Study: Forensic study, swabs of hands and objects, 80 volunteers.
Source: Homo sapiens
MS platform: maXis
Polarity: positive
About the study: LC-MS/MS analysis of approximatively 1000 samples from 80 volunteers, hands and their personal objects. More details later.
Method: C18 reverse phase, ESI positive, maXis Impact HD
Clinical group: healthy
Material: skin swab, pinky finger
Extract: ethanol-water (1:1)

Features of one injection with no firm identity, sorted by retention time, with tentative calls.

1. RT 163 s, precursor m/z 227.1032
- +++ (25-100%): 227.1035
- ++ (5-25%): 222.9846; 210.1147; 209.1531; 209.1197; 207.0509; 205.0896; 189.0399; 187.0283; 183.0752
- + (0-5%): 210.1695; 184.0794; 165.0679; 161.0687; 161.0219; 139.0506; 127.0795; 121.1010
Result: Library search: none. Formula: undetermined. Small ions: 121.1010 C9H13+.

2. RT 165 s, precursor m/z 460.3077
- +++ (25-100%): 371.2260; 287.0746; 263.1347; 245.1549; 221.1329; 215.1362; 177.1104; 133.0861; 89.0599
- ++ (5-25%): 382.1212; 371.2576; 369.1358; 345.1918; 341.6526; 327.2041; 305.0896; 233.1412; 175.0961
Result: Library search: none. Formula: undetermined. Small ions: 133.0861 C6H13O3+, 89.0599 C4H9O2+. Often a marker: 133.0861 (polyethylene glycol unit), 89.0599 (polyethylene glycol unit); isomers are possible.

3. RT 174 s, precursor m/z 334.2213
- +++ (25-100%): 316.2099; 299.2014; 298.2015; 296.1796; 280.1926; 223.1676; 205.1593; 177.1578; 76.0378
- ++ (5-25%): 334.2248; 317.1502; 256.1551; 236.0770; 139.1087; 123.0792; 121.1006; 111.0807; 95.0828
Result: Best ion formula, uncertain: C16H32NO6+.

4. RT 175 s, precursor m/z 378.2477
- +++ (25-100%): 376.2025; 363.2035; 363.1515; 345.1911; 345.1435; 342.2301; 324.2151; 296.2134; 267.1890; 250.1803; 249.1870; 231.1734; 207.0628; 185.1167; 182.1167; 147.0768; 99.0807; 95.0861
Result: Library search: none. Formula: undetermined. Neutral losses: 3 H2O to 324.2151. Small ions: 99.0807 C6H11O+, 95.0861 C7H11+.

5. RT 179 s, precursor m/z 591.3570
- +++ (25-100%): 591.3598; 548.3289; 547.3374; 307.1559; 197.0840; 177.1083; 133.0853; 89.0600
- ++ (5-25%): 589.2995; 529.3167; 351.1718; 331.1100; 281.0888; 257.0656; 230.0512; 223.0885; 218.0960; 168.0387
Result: Best ion formula, uncertain: C26H55O14+. A better scan would help confirm this. Much of the strong signal is not assigned to this ion.

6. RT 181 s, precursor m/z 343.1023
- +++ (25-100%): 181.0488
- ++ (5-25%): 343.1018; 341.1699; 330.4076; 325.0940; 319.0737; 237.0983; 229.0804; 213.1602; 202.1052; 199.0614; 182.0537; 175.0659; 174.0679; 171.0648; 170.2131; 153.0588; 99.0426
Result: Best ion formula, uncertain: C15H19O9+. (p = 0.84).
Fragment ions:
- 343.1018 C15H19O9+ precursor
- 181.0488 C9H9O4+
- 171.0648 C8H11O4+
- 99.0426 C5H7O2+

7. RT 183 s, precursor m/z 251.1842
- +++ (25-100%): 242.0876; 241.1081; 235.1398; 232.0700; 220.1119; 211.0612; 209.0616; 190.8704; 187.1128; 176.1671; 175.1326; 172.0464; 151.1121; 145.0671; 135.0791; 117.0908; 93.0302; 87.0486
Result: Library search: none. Formula: undetermined.

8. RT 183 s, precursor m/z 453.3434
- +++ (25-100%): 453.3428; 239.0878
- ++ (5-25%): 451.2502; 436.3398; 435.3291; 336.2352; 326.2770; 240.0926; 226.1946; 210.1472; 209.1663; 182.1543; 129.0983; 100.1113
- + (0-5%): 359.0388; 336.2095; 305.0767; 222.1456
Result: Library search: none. Formula: undetermined. Small ions: 100.1113 C6H14N+.

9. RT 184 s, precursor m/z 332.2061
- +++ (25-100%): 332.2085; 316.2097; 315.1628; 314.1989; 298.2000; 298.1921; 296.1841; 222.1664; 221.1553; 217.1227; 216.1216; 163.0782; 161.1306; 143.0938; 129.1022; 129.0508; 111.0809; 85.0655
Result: Best ion formula, uncertain: C16H30NO6+. The call may need more than this one scan. Much of the strong signal is not assigned to this ion.

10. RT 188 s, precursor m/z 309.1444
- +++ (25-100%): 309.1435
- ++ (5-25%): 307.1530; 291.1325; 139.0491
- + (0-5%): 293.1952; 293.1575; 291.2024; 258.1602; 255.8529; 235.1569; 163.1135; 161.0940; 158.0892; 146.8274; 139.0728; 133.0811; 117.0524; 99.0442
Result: Best ion formula, uncertain: C15H21N2O5+. A better scan would help confirm this.

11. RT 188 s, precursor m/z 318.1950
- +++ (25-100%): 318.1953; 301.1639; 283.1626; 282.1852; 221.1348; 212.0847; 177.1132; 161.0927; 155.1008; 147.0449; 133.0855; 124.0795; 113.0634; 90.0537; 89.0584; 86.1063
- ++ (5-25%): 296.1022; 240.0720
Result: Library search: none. Formula: undetermined. Small ions: 90.0537 C3H8NO2+, 89.0584 C4H9O2+. Often a marker: 89.0584 (polyethylene glycol unit); isomers are possible.

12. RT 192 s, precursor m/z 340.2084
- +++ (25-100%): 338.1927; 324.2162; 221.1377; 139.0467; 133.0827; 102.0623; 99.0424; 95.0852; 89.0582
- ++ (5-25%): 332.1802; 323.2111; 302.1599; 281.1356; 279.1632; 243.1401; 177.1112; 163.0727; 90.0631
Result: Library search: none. Formula: undetermined. Neutral losses: C3H9N to 281.1356. Small ions: 95.0852 C7H11+.

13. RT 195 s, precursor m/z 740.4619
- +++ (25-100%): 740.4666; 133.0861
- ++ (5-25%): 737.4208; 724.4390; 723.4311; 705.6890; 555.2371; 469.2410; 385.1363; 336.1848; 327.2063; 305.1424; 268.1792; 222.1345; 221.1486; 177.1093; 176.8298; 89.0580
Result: Best ion formula, uncertain: C32H70NO17+.

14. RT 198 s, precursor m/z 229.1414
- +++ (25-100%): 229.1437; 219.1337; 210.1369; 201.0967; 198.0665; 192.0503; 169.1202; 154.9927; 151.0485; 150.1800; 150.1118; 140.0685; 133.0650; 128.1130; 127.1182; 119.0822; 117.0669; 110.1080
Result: Best ion formula, uncertain: C12H21O4+. The call may need more than this one scan. Much of the strong signal is not assigned to this ion.

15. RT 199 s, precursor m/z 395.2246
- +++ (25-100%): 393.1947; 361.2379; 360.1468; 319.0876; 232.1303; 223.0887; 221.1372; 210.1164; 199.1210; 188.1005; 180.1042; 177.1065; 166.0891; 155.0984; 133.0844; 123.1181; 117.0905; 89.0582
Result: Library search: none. Formula: undetermined. Neutral losses: H2S to 361.2379.
